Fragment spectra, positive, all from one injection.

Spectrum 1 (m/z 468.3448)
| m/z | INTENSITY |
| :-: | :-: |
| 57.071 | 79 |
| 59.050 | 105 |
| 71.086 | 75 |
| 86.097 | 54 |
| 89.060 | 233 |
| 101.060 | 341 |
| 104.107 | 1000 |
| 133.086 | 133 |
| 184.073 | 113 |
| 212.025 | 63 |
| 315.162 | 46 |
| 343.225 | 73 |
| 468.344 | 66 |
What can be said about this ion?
Fragment formulas: 104.107 C5H14NO+, 101.060 C5H9O2+. Likely the lipid LPC O-15:0 (C23H50NO6P, [M+H]+). Estimated probability 0.84. Observed at 23.8 min.

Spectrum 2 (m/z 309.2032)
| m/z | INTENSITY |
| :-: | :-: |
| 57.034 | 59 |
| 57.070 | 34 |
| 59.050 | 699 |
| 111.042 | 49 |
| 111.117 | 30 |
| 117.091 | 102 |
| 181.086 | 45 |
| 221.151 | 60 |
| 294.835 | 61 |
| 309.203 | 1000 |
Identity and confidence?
Assigned ions: 221.151 C12H22NaO2+, 117.091 C6H13O2+, 59.050 C3H7O+, 57.034 C3H5O+. Tentatively 2,2,4-Trimethyl-1,3-pentadienol diisobutyrate, CC(C)C(=O)OCC(C)(C)C(OC(=O)C(C)C)C(C)C (C16H30O4, [M+Na]+). Estimated probability 0.52. Observed at 23.8 min.
Structure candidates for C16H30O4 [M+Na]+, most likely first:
2,2,4-Trimethyl-1,3-pentadienol diisobutyrate, CC(C)C(=O)OCC(C)(C)C(OC(=O)C(C)C)C(C)C (0.52)
none of these (0.48)

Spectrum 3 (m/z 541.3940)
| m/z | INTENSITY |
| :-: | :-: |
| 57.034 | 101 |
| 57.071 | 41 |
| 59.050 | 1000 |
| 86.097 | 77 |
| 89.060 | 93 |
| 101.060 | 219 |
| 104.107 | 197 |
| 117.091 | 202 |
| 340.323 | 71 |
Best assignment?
Main product ions: 117.091 C6H13O2+, 101.060 C5H9O2+, 89.060 C4H9O2+, 59.050 C3H7O+, 57.071 C4H9+, 57.034 C3H5O+. Tentatively PPG (9), CC(O)COC(C)COC(C)COC(C)COC(C)COC(C)COC(C)COC(C)COC(C)CO (C27H56O10, [M+H]+). Class: Organooxygen compounds. Estimated probability 0.63. Observed at 23.9 min.
Structure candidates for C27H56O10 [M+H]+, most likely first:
PPG (9), CC(O)COC(C)COC(C)COC(C)COC(C)COC(C)COC(C)COC(C)COC(C)CO (0.63)
none of these (0.37)

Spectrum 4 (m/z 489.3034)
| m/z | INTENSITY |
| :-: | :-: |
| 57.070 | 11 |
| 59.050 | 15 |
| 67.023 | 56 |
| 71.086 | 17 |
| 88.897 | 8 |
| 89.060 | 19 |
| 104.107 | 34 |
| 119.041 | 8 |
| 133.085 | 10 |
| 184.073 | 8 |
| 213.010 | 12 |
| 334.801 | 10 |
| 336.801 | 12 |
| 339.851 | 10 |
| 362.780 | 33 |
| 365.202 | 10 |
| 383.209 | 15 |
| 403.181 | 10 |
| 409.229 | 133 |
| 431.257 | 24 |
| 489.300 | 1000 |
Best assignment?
By mass alone: 104.107 C5H14NO+, 89.060 C4H9O2+, 71.086 C5H11+, 59.050 C3H7O+, 57.070 C4H9+. Possible markers: 104.107 (choline). Formula: undetermined. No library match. Observed at 23.8 min.

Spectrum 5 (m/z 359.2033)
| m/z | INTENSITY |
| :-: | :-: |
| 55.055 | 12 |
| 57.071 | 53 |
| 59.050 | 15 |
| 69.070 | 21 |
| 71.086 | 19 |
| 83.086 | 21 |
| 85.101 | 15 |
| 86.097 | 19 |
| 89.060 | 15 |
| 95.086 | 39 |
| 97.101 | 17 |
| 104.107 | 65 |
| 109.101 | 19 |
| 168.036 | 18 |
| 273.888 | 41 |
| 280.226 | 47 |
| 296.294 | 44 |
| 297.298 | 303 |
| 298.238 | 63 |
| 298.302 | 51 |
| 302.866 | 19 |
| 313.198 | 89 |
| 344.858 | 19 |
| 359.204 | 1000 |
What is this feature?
Neutral losses: CH2O2 to 313.198. Tentative composition C16H32NaO7+. The call may need more than this one scan. Observed at 23.8 min.

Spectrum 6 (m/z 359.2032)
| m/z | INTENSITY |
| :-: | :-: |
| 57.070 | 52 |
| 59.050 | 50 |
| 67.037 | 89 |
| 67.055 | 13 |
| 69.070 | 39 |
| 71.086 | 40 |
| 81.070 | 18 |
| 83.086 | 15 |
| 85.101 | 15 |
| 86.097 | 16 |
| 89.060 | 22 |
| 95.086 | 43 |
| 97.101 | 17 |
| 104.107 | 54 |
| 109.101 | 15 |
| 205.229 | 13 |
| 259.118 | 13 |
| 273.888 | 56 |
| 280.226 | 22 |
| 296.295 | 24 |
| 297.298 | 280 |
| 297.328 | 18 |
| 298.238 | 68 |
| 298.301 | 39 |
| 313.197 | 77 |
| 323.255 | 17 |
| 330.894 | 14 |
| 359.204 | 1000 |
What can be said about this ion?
By mass alone: 104.107 C5H14NO+, 95.086 C7H11+, 89.060 C4H9O2+, 81.070 C6H9+, 71.086 C5H11+, 69.070 C5H9+, 59.050 C3H7O+, 57.070 C4H9+. Possible markers: 104.107 (choline). Formula: undetermined. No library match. Observed at 23.9 min.

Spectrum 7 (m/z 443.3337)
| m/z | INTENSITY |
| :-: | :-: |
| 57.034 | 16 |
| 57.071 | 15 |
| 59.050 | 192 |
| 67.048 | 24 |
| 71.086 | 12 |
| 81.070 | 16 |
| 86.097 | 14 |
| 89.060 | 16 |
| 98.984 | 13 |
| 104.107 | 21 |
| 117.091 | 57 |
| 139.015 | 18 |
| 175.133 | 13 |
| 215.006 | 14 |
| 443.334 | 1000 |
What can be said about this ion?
Fragment formulas: 117.091 C6H13O2+, 81.070 C6H9+, 59.050 C3H7O+, 57.034 C3H5O+. Tentative composition C23H48NaO6+. Estimated probability 0.52. Observed at 23.8 min.
Structure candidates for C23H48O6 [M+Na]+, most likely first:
CCCCCCCCOC(C)COC(C)COC(C)COC(C)COC(C)CO (0.09)
CCCCCCCCOCC(C)OCC(C)OCC(C)OCC(C)OCC(C)O (in silico) (0.07)
CCCCOCC(C)OCC(C)OCC(C)OCC(C)OCC(C)OCCCC (0.04)
none of these (0.80)

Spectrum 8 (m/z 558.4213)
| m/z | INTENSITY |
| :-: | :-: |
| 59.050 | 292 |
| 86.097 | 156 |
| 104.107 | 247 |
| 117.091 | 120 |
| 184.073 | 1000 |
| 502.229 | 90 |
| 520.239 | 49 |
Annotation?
By mass alone: 117.091 C6H13O2+, 104.107 C5H14NO+, 86.097 C5H12N+, 59.050 C3H7O+. Possible markers: 104.107 (choline). Formula: undetermined. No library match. Observed at 23.7 min.

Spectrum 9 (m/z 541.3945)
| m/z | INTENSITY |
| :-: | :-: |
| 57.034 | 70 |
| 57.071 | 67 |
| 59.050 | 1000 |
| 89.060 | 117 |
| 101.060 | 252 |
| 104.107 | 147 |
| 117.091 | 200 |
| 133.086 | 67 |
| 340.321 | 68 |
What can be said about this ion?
Main product ions: 101.060 C5H9O2+, 59.050 C3H7O+. Tentatively PPG (9), CC(O)COC(C)COC(C)COC(C)COC(C)COC(C)COC(C)COC(C)COC(C)CO (C27H56O10, [M+H]+). Class: Organooxygen compounds. Estimated probability 0.63. Observed at 23.8 min.
Structure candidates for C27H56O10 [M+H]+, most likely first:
PPG (9), CC(O)COC(C)COC(C)COC(C)COC(C)COC(C)COC(C)COC(C)COC(C)CO (0.63)
none of these (0.37)

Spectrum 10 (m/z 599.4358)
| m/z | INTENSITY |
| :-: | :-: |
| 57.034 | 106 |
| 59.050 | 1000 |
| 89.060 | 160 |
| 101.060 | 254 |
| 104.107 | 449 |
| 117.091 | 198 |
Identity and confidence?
Tentatively CC(O)COC(C)COC(C)COC(C)COC(C)COCC(C)OCC(C)OCC(C)OCC(C)OCC(C)O or a related isomer (C30H62O11, [M+H]+). Estimated probability 0.51. Observed at 23.8 min.
Structure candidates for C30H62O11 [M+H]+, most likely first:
PPG (10), CC(O)COC(C)COC(C)COC(C)COC(C)COC(C)COC(C)COC(C)COC(C)COC(C)CO (0.30)
CC(O)COC(C)COC(C)COC(C)COC(C)COCC(C)OCC(C)OCC(C)OCC(C)OCC(C)O (0.09)
none of these (0.61)

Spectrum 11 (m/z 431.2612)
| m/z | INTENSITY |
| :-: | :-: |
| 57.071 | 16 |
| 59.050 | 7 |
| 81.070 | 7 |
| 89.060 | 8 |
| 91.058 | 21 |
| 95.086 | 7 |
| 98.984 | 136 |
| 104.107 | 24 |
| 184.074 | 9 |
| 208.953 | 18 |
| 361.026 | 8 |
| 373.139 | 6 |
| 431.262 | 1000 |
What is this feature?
Ion C20H40NaO8+, likely [M+Na]+ of C20H40O8; structure open. This ion alone may not settle the call. Estimated probability 0.89. Observed at 23.8 min.

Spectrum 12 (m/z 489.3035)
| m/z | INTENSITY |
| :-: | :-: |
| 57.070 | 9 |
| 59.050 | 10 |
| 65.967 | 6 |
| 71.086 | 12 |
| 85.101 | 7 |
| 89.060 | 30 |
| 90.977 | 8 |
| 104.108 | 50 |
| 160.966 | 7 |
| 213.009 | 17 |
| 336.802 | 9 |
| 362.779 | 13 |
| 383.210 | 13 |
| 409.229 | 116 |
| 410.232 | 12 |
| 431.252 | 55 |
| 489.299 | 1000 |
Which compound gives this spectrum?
By mass alone: 104.108 C5H14NO+, 89.060 C4H9O2+, 85.101 C6H13+, 71.086 C5H11+, 59.050 C3H7O+, 57.070 C4H9+. Possible markers: 104.108 (choline), 89.060 (polyethylene glycol unit). Formula: undetermined. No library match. Observed at 23.9 min.

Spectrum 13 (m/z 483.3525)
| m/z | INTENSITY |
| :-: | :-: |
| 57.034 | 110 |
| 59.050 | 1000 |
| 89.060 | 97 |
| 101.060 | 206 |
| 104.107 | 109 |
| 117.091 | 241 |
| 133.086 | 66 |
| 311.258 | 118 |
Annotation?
Peaks explained: 117.091 C6H13O2+, 101.060 C5H9O2+, 59.050 C3H7O+, 57.034 C3H5O+. Likely PPG (8), CC(O)COC(C)COC(C)COC(C)COC(C)COC(C)COC(C)COC(C)CO or a close isomer (C24H50O9, [M+H]+). Class: Organooxygen compounds. Estimated probability 0.81. Observed at 23.7 min.
Structure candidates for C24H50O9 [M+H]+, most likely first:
PPG (8), CC(O)COC(C)COC(C)COC(C)COC(C)COC(C)COC(C)COC(C)CO (0.21)
CC(O)COC(C)COC(C)COC(C)COCC(C)OCC(C)OCC(C)OCC(C)O (0.13)
none of these (0.66)

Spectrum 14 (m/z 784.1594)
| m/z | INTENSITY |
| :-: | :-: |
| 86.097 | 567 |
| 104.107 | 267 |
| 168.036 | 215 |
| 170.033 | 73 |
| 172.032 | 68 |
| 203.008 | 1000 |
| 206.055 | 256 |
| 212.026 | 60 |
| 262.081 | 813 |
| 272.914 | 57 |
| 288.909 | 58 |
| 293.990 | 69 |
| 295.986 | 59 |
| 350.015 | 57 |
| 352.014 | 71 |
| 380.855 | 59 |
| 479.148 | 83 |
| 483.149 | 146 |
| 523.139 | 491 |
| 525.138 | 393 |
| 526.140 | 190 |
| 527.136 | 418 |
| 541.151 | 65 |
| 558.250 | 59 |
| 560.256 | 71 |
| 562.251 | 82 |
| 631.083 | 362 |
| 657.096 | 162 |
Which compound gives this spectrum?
By mass alone: 104.107 C5H14NO+, 86.097 C5H12N+. Possible markers: 104.107 (choline), 86.097 (leucine or isoleucine immonium). Formula: undetermined. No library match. Observed at 23.7 min.

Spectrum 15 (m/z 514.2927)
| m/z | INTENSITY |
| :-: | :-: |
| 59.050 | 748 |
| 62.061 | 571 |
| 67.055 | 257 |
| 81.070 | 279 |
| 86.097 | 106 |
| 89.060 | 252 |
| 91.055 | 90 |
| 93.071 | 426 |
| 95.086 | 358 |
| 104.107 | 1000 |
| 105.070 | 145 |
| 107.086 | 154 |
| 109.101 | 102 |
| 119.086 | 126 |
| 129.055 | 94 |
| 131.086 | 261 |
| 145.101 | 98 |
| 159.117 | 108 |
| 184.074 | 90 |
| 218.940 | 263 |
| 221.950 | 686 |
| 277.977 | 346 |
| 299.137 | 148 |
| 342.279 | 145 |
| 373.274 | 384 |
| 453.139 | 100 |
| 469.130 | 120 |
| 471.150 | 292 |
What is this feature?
Neutral losses: C2H8NO4P to 373.274. Tentative composition C26H45NO7P+. Estimated probability 0.55. Observed at 23.8 min.

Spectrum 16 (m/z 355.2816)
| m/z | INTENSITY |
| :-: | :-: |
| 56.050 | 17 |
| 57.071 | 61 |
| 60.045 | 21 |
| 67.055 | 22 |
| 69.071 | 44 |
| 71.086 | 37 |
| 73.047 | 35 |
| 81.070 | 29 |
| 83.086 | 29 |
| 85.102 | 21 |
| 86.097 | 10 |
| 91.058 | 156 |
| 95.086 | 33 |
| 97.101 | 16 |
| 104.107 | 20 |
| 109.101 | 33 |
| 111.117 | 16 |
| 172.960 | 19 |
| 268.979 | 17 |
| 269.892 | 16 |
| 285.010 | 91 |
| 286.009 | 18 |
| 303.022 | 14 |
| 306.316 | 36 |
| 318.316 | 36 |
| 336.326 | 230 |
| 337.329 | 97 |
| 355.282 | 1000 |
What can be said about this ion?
By mass alone: 109.101 C8H13+, 95.086 C7H11+, 85.102 C6H13+, 83.086 C6H11+, 81.070 C6H9+, 71.086 C5H11+, 67.055 C5H7+, 60.045 C2H6NO+. Formula: undetermined. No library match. Observed at 23.8 min.

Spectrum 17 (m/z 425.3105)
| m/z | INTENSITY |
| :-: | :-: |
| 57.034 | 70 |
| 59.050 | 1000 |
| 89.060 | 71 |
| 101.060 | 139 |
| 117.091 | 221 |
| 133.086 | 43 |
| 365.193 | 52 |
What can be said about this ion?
Main product ions: 117.091 C6H13O2+, 101.060 C5H9O2+, 89.060 C4H9O2+, 59.050 C3H7O+. Likely PPG (7), CC(O)COC(C)COC(C)COC(C)COC(C)COC(C)COC(C)CO (C21H44O8, [M+H]+). Estimated probability 0.71. Observed at 23.8 min.
Structure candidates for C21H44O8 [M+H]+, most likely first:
PPG (7), CC(O)COC(C)COC(C)COC(C)COC(C)COC(C)COC(C)CO (0.71)
none of these (0.29)

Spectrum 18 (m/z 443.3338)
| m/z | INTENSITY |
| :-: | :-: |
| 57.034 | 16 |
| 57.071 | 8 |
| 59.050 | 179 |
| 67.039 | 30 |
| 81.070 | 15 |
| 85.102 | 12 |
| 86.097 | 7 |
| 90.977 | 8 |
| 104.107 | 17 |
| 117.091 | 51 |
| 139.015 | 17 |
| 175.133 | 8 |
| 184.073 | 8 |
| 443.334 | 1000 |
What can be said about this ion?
Fragment formulas: 117.091 C6H13O2+, 85.102 C6H13+, 81.070 C6H9+, 59.050 C3H7O+, 57.071 C4H9+, 57.034 C3H5O+. Tentative composition C23H48NaO6+. Estimated probability 0.51. Observed at 23.7 min.
Structure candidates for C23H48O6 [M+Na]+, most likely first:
CCCCCCCCOC(C)COC(C)COC(C)COC(C)COC(C)CO (0.13)
CCCCCCCCOCC(C)OCC(C)OCC(C)OCC(C)OCC(C)O (in silico) (0.06)
none of these (0.81)

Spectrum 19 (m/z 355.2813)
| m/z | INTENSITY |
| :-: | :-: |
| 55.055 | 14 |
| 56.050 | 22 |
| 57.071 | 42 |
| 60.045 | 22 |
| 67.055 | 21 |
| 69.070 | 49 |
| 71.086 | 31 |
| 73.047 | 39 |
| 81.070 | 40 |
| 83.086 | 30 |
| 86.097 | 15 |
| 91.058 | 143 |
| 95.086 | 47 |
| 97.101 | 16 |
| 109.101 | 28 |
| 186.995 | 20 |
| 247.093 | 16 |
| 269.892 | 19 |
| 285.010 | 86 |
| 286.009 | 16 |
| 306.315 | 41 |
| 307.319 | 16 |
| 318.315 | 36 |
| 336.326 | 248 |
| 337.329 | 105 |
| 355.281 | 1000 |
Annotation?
By mass alone: 109.101 C8H13+, 95.086 C7H11+, 83.086 C6H11+, 81.070 C6H9+, 69.070 C5H9+, 67.055 C5H7+, 60.045 C2H6NO+, 56.050 C3H6N+. Formula: undetermined. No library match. Observed at 23.7 min.

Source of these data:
Organism: Bathymodiolus childressi
MS platform: Q Exactive
Preparation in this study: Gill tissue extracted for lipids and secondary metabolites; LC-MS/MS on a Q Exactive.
Study design: Gill tissue from different Bathymodiolus mussel species was extracted to profile lipids and secondary metabolites by LC-MS/MS. The design compares species, with several individuals per species.
Material: gill tissue
Project: Bathymodiolus comp
